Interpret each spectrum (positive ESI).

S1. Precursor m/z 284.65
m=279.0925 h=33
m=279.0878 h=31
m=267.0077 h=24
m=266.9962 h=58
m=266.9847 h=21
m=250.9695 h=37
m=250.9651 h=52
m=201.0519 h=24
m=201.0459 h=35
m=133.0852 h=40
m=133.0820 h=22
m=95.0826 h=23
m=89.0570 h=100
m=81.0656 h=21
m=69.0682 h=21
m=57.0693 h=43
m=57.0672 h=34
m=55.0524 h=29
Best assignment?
No formula scored well. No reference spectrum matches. RT 22.1 min.

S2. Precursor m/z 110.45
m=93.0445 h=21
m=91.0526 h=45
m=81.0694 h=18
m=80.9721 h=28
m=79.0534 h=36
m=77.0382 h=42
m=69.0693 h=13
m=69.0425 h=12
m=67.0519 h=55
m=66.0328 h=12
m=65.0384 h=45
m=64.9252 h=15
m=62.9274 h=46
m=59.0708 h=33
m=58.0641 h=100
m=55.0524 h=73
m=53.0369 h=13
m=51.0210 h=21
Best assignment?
No formula scored well. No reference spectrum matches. RT 22.1 min.

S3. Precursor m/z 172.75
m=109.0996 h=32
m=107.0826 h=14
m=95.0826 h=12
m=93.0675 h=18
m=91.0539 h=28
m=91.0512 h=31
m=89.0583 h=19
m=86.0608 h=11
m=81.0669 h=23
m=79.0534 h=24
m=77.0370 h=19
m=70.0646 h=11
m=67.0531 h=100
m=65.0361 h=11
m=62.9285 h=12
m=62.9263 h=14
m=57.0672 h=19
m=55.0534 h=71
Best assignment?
No formula scored well. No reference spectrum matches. RT 22.1 min.

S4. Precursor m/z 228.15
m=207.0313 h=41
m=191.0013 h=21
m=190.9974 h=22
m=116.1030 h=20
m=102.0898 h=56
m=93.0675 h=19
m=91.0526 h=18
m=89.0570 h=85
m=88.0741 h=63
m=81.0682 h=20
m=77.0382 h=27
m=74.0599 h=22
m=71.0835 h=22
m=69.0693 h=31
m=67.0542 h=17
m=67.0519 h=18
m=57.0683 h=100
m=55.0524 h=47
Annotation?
By mass alone: 77.0382 C6H5+, 67.0542 C5H7+. No formula scored well. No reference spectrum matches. RT 22.1 min.

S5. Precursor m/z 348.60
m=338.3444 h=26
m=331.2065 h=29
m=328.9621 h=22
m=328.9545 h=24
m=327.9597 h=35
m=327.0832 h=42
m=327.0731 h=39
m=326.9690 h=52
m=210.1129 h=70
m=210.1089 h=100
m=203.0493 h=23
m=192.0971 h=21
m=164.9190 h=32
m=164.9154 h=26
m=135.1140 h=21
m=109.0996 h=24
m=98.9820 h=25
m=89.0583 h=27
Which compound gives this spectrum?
No formula scored well. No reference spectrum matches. RT 22.1 min.

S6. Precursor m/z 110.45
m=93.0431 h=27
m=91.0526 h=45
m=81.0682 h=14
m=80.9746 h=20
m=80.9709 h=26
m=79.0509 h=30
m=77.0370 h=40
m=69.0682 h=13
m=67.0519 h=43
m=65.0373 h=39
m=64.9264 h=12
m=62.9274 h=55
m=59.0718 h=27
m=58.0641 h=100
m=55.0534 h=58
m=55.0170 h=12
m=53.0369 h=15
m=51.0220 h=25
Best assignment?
No formula scored well. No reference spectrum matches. RT 22.1 min.

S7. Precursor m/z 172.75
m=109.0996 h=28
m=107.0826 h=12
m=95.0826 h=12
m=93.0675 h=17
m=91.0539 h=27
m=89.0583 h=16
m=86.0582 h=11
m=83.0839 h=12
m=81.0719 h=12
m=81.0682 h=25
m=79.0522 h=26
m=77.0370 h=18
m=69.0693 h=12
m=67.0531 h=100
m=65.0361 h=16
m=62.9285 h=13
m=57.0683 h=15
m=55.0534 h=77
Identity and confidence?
No formula scored well. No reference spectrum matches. RT 22.1 min.

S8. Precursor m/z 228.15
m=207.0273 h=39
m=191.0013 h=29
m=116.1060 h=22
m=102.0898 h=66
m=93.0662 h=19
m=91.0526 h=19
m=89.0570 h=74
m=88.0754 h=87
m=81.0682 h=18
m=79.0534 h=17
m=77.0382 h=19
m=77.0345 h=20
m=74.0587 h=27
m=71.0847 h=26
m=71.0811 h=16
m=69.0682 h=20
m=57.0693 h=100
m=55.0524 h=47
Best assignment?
By mass alone: 77.0382 C6H5+. No formula scored well. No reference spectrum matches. RT 22.1 min.

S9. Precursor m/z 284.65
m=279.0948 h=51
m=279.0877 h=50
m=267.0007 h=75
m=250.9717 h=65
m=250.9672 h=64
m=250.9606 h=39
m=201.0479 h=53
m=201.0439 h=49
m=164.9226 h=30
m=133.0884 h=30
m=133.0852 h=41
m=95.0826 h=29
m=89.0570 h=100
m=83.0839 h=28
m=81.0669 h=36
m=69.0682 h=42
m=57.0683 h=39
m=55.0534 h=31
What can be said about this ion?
No formula scored well. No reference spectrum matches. RT 22.1 min.

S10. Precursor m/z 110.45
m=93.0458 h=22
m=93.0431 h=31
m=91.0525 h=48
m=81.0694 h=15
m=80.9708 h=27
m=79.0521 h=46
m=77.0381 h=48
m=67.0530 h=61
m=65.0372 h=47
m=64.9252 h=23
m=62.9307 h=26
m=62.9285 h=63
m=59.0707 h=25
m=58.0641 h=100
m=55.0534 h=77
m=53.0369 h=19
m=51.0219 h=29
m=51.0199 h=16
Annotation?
No formula scored well. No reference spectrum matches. RT 22.1 min.

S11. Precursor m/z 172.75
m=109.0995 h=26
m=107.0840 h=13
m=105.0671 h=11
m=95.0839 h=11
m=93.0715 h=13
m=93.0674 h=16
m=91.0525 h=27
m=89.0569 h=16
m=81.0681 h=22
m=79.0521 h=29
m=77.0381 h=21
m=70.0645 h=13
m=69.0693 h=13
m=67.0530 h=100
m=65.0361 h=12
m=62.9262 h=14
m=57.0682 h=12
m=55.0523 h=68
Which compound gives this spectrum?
No formula scored well. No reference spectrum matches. RT 22.1 min.

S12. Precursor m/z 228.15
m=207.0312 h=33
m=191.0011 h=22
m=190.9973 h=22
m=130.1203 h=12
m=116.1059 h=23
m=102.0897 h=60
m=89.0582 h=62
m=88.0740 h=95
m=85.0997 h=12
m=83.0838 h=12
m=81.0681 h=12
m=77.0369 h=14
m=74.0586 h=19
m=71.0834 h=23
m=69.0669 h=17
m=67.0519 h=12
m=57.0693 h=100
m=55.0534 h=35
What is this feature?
No formula scored well. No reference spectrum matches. RT 22.1 min.

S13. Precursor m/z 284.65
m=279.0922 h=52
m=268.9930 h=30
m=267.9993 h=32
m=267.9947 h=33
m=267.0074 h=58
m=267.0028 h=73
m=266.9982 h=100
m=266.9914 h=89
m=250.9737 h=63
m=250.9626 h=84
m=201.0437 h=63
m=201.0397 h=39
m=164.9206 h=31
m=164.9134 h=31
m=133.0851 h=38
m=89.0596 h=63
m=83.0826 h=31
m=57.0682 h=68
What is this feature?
No formula scored well. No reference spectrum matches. RT 22.1 min.

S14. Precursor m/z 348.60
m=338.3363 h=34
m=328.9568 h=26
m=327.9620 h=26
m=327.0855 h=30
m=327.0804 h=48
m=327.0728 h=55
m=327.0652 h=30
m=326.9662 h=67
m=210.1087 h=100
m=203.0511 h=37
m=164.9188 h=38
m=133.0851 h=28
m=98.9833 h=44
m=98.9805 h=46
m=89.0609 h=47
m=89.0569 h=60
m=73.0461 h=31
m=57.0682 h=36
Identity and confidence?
No formula scored well. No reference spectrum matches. RT 22.1 min.

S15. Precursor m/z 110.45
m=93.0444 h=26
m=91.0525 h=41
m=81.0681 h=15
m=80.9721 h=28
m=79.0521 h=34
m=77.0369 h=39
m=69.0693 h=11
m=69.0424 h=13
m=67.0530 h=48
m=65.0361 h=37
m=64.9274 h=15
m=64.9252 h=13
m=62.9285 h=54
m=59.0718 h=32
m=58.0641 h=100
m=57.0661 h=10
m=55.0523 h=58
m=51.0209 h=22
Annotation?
No formula scored well. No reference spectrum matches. RT 22.1 min.

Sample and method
Source given for the study: Water
Study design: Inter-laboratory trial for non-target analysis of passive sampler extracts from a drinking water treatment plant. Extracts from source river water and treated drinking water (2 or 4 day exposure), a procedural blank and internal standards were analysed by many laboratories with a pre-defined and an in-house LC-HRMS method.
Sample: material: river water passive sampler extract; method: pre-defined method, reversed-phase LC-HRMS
Tags: Network
Repository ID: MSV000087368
